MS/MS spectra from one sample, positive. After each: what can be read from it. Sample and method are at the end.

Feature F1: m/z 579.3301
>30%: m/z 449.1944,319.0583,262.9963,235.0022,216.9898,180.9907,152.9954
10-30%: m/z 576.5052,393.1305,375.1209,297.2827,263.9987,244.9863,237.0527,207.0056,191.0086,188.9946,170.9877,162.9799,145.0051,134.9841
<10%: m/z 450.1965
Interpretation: Tentative composition C28H52O10P+. Confidence 0.67. Elutes at 7.0 min.
Peaks:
134.9841 = C3H4O4P+
145.0051 = C5H6O3P+
152.9954 = C3H6O5P+
162.9799 = C4H4O5P+
180.9907 = C4H6O6P+
188.9946 = C6H6O5P+
207.0056 = C6H8O6P+
216.9898 = C7H6O6P+
237.0527 = C8H14O6P+
244.9863 = C8H6O7P+
262.9963 = C8H8O8P+
393.1305 = C16H26O9P+
449.1944 = C20H34O9P+

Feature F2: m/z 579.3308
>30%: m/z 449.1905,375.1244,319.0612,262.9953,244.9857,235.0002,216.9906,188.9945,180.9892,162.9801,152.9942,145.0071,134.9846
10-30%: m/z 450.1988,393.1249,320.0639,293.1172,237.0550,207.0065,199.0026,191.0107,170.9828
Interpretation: Tentative composition C28H52O10P+. Confidence 0.67. Elutes at 7.0 min.
Peaks:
134.9846 = C3H4O4P+
152.9942 = C3H6O5P+
162.9801 = C4H4O5P+
180.9892 = C4H6O6P+
188.9945 = C6H6O5P+
191.0107 = C6H8O5P+
207.0065 = C6H8O6P+
216.9906 = C7H6O6P+
235.0002 = C7H8O7P+
237.0550 = C15H9O3+
244.9857 = C8H6O7P+
262.9953 = C8H8O8P+
293.1172 = C19H17O3+

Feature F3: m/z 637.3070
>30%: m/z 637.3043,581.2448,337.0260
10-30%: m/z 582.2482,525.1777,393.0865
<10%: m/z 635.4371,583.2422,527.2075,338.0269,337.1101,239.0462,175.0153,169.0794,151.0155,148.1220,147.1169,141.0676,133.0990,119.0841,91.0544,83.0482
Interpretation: Tentative composition C33H51O8P2+. Confidence 0.58. Elutes at 7.1 min.
Candidates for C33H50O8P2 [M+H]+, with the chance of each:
0.47 CC(C)(C)c1ccc(OP2(=O)OCC3(CO2)COP(=O)(Oc2ccc(C(C)(C)C)cc2C(C)(C)C)OC3)c(C(C)(C)C)c1
0.53 none of these
Peaks:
91.0544 = C7H7+
141.0676 = C4H14O3P+
147.1169 = C11H15+
151.0155 = C4H8O4P+
175.0153 = C6H8O4P+
239.0462 = C11H12O4P+
393.0865 = C15H23O8P2+
581.2448 = C29H43O8P2+ (loss of C4H8)
637.3043 = C33H51O8P2+ (precursor)

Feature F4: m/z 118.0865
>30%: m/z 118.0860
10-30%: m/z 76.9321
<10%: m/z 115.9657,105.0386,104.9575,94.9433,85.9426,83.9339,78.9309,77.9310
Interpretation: Ion formula C5H12NO2+; adduct and structure open. Elutes at 7.1 min.

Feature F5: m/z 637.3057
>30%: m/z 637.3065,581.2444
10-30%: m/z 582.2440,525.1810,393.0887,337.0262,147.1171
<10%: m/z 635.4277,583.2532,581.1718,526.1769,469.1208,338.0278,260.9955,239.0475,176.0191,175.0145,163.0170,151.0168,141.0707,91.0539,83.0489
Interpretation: Tentative composition C33H51O8P2+. Confidence 0.58. Elutes at 7.1 min.
Candidates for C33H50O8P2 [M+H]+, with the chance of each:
0.47 CC(C)(C)c1ccc(OP2(=O)OCC3(CO2)COP(=O)(Oc2ccc(C(C)(C)C)cc2C(C)(C)C)OC3)c(C(C)(C)C)c1
0.53 none of these
Peaks:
83.0489 = C5H7O+
147.1171 = C11H15+
239.0475 = C11H12O4P+
393.0887 = C15H23O8P2+
469.1208 = C21H27O8P2+
525.1810 = C25H35O8P2+
581.2444 = C29H43O8P2+ (loss of C4H8)
637.3065 = C33H51O8P2+ (precursor)

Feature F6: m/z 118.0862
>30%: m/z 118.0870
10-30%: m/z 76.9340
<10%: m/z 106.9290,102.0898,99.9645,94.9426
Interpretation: Tentative composition C5H12NO2+. Elutes at 7.1 min.

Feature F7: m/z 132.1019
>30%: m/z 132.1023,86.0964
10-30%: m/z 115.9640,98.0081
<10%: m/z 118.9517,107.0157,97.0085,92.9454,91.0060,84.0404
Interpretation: Tentatively Leucine, CC(C)CC(N)C(=O)O or a related isomer (C6H13NO2, [M+H]+). Likely class: Carboxylic acids and derivatives. Confidence 0.52. Elutes at 7.1 min.
Candidates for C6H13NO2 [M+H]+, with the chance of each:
0.52 Leucine, CC(C)CC(N)C(=O)O
0.07 Isoleucine, CCC(C)C(N)C(=O)O
0.41 none of these
Peaks:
86.0964 = C5H12N+ (loss of CH2O2)
132.1023 = C6H14NO2+ (precursor)

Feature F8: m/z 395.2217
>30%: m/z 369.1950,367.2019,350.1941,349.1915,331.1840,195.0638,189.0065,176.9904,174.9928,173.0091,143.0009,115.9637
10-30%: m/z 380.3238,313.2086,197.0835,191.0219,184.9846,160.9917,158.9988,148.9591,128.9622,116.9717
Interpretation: By mass alone: 173.0091 C6H5O6+. Elutes at 7.2 min.

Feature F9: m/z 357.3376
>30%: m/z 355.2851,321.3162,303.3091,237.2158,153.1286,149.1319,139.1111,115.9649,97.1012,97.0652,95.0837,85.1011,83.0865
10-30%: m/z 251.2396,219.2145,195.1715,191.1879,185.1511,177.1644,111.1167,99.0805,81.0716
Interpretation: Ion formula C22H45O3+; adduct and structure open. Elutes at 7.2 min.

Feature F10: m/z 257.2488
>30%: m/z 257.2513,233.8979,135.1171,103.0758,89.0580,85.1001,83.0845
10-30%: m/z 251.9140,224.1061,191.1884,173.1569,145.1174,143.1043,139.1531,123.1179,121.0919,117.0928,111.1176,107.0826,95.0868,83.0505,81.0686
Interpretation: By mass alone: 111.1176 C8H15+, 103.0758 C5H11O2+. Elutes at 7.2 min.

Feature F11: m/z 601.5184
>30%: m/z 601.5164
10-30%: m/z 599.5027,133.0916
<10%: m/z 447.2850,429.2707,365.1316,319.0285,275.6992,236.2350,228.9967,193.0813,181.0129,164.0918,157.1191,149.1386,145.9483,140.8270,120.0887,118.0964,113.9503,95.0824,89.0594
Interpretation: By mass alone: 89.0594 C4H9O2+. Commonly read as 89.0594 (polyethylene glycol unit), though other structures fit. Elutes at 7.2 min.

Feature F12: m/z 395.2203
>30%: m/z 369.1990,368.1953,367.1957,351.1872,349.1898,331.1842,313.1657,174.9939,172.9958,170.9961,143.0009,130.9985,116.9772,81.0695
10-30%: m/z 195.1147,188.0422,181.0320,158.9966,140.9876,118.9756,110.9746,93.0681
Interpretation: By mass alone: 81.0695 C6H9+. Elutes at 7.2 min.

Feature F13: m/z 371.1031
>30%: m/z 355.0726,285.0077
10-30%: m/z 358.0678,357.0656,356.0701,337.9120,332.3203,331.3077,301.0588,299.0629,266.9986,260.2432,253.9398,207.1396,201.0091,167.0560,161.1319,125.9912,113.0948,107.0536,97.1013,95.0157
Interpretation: Reads as siloxane background ion. This scan alone may not settle the call. Confidence 0.88. Elutes at 7.3 min.

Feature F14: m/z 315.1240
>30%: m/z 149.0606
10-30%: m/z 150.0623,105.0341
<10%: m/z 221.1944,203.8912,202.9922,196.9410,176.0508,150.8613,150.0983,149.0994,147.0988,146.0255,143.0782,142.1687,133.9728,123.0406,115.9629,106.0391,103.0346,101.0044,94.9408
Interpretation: Likely formula C18H18O5 ([M+H]+, ion C18H19O5+). This scan alone may not settle the call. Confidence 0.80. Elutes at 7.3 min.
Candidates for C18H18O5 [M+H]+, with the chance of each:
0.28 Diethylene glycol dibenzoate, O=C(OCCOCCOC(=O)c1ccccc1)c1ccccc1
0.72 none of these
Peaks:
105.0341 = C7H5O+
149.0606 = C9H9O2+

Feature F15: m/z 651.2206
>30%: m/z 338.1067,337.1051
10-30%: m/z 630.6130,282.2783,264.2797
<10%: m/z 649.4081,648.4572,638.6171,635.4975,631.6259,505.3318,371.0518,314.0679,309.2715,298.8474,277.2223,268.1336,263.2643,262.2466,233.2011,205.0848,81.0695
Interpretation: Tentative composition C36H36NaO10+. Confidence 0.62. Elutes at 7.3 min.
Peaks:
81.0695 = C6H9+
205.0848 = C10H14NaO3+
337.1051 = C18H18NaO5+
371.0518 = C20H12NaO6+

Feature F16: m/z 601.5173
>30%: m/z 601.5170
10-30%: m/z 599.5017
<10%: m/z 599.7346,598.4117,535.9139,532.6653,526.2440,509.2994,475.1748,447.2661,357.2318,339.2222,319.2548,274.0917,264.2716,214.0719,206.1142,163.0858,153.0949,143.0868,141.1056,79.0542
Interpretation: By mass alone: 79.0542 C6H7+. Elutes at 7.3 min.

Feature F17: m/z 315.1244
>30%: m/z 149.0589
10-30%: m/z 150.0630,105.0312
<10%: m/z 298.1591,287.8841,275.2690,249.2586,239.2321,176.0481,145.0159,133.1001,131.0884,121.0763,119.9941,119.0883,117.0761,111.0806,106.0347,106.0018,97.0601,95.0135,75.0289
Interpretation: Ion formula C18H19O5+; adduct and structure open. This scan alone may not settle the call. Elutes at 7.3 min.

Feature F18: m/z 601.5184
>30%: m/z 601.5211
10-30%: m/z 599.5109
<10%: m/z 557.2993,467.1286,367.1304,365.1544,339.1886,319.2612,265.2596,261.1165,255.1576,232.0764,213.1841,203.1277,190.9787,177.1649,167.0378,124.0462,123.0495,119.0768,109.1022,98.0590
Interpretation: By mass alone: 109.1022 C8H13+. Elutes at 7.3 min.

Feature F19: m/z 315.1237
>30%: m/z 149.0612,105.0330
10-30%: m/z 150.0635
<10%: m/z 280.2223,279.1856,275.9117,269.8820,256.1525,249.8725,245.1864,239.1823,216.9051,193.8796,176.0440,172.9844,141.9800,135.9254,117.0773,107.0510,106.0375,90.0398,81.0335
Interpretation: Ion formula C18H19O5+; adduct and structure open. This scan alone may not settle the call. Some main peaks are unassigned, so the spectrum may be mixed. Elutes at 7.3 min.

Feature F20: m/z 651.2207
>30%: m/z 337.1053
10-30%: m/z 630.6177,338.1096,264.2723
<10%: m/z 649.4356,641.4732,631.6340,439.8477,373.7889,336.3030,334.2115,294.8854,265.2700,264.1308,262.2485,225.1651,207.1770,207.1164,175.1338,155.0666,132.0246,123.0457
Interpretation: Tentative composition C36H36NaO10+. Confidence 0.63. Elutes at 7.4 min.
Peaks:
207.1164 = C16H15+
225.1651 = C17H21+
337.1053 = C18H18NaO5+

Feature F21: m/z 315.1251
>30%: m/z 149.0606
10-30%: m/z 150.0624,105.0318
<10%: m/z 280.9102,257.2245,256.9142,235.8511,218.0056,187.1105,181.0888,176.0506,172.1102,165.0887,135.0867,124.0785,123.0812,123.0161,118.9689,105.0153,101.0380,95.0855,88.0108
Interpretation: [M+H]+ of C18H18O5, probably Diethylene glycol dibenzoate, O=C(OCCOCCOC(=O)c1ccccc1)c1ccccc1. This scan alone may not settle the call. Confidence 0.71. Elutes at 7.4 min.
Candidates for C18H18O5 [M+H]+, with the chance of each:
0.71 Diethylene glycol dibenzoate, O=C(OCCOCCOC(=O)c1ccccc1)c1ccccc1
0.29 none of these
Peaks:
101.0380 = C8H5+
123.0812 = C8H11O+
149.0606 = C9H9O2+ (piece *CCOC(=O)c1ccccc1)

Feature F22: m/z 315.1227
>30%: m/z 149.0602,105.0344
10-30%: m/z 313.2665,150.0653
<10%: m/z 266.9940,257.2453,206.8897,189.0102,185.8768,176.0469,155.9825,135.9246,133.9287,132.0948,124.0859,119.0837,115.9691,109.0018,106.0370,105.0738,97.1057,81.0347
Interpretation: [M+H]+ of C18H18O5, probably Diethylene glycol dibenzoate, O=C(OCCOCCOC(=O)c1ccccc1)c1ccccc1. This scan alone may not settle the call. Confidence 0.87. Elutes at 7.4 min.
Candidates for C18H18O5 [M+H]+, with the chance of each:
0.87 Diethylene glycol dibenzoate, O=C(OCCOCCOC(=O)c1ccccc1)c1ccccc1
0.13 none of these
Peaks:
105.0344 = C7H5O+ benzoyl
149.0602 = C9H9O2+ (piece *CCOC(=O)c1ccccc1)

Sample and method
Species: Homo sapiens
Acquired on: maXis
Preparation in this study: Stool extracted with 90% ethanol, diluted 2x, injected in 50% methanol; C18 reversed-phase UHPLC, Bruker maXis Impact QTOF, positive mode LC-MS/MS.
This injection: extract: 90% ethanol; clinical group: rotavirus vaccine responder; cesarean delivery: No; material: stool; treatment: antibiotic use: <1 week
Dataset: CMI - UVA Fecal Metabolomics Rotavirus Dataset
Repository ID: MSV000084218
